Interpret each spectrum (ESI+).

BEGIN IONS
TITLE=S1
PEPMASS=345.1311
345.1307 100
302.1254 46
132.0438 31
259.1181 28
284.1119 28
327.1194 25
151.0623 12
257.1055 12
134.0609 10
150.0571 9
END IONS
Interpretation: Precursor loses H2O to 327.1194, HNCO to 302.1254. Retention time: 1.0 min.

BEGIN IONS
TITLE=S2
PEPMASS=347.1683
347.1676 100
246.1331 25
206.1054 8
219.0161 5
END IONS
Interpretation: Ion formula C14H28NaO8+; adduct and structure open. This scan alone may not settle the call. Retention time: 0.8 min.

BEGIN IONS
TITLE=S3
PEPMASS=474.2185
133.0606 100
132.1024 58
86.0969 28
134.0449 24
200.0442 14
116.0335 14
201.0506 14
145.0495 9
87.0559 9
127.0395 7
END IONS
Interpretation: By mass alone: 132.1024 C6H14NO2+, 127.0395 C6H7O3+, 116.0335 C4H6NO3+, 87.0559 C3H7N2O+, 86.0969 C5H12N+. Possible markers: 86.0969 (leucine or isoleucine immonium). Retention time: 0.4 min.

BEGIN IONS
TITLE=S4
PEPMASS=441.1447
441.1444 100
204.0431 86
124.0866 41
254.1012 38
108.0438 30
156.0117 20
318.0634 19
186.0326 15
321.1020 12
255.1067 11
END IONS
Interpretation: Likely Cc1cc(C)nc(NS(=O)(=O)c2ccc(NC3OC(CO)C(O)C(O)C3O)cc2)n1 (C18H24N4O7S, [M+H]+). Likely class: Benzene and substituted derivatives. Estimated probability 0.76. Retention time: 1.0 min.
Fragment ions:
  441.1444 precursor
  321.1020 C14H17N4O3S+
  318.0634 C12H16NO7S+ (*S(=O)(=O)c1ccc(NC2OC(CO)C(O)C(O)C2O)cc1)
  254.1012 C12H16NO5+ (*c1ccc(NC2OC(CO)C(O)C(O)C2O)cc1)
  204.0431 C6H10N3O3S+
  186.0326 C6H8N3O2S+ (*S(=O)(=O)Nc1nc(C)cc(C)n1)
  156.0117 C6H6NO2S+
  124.0866 C6H10N3+ (*Nc1nc(C)cc(C)n1)
  108.0438 C6H6NO+
Candidates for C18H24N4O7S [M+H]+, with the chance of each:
  Cc1cc(C)nc(NS(=O)(=O)c2ccc(NC3OC(CO)C(O)C(O)C3O)cc2)n1 76%
  none of these 24%

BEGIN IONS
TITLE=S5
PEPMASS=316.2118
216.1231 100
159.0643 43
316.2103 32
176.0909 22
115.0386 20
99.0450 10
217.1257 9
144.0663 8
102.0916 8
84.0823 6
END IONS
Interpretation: [M+H]+ of C16H29NO5; best candidate, uncertain: COC(=O)CCC(=O)OCCN1C(C)(C)CC(O)CC1(C)C. Estimated probability 0.65. Retention time: 1.5 min.
Fragment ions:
  316.2103 precursor
  216.1231 C10H18NO4+
  176.0909 C7H14NO4+
  159.0643 C7H11O4+
  144.0663 C6H10NO3+
  115.0386 C5H7O3+
  102.0916 C5H12NO+
Candidates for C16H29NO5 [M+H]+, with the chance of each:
  COC(=O)CCC(=O)OCCN1C(C)(C)CC(O)CC1(C)C 65%
  C=C(CC(=O)OC)OOCCN1C(C)(C)CC(O)CC1(C)C 6%
  COC(=O)CCC(=O)OCCN1C(C)(C)CCC(O)C1(C)C 3%
  none of these 26%

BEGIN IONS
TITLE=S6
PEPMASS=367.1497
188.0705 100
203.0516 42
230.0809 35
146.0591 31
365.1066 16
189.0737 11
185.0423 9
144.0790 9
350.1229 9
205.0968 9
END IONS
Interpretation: Tentatively 1-beta-D-Glucopyranosyl-L-tryptophan, NC(Cc1cn(C2OC(CO)C(O)C(O)C2O)c2ccccc12)C(=O)O or a related isomer (C17H22N2O7, [M+H]+). Estimated probability 0.59. Retention time: 0.6 min.
Fragment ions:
  350.1229 C17H20NO7+
  230.0809 C13H12NO3+
  205.0968 C11H13N2O2+
  188.0705 C11H10NO2+
  146.0591 C9H8NO+
Candidates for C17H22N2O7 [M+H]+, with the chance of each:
  Tryptophan 2-C-mannoside, NC(Cc1c(C2OC(CO)C(O)C(O)C2O)[nH]c2ccccc12)C(=O)O 29%
  1-beta-D-Glucopyranosyl-L-tryptophan, NC(Cc1cn(C2OC(CO)C(O)C(O)C2O)c2ccccc12)C(=O)O 9%
  NC(Cc1c[nH]c2ccccc12)C(=O)OC1C(O)OC(CO)C(O)C1O 4%
  none of these 58%

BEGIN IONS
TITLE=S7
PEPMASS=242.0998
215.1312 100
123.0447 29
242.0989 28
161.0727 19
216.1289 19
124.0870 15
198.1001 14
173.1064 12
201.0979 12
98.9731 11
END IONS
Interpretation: Ion formula C9H17NNaO5+; adduct and structure open. Another ion of the same compound would help confirm this. Some main peaks are unassigned, so the spectrum may be mixed. Retention time: 0.6 min.

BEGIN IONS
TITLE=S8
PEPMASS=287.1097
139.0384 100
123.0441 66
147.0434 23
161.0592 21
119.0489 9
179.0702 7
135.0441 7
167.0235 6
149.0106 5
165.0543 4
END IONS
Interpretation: Formula candidates: C11H20NaO7+, score 0.59. Top candidate: [M+Na]+ of C11H20O7. Under C11H20NaO7+: assigned ions: 179.0702 C10H11O3+, 165.0543 C9H9O3+, 161.0592 C10H9O2+, 147.0434 C9H7O2+, 139.0384 C7H7O3+, 135.0441 C8H7O2+, 123.0441 C7H7O2+, 119.0489 C8H7O+. Retention time: 1.7 min.

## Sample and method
Species: Malus domestica
Instrument: maXis
Strain: Granny
Material: apple cider
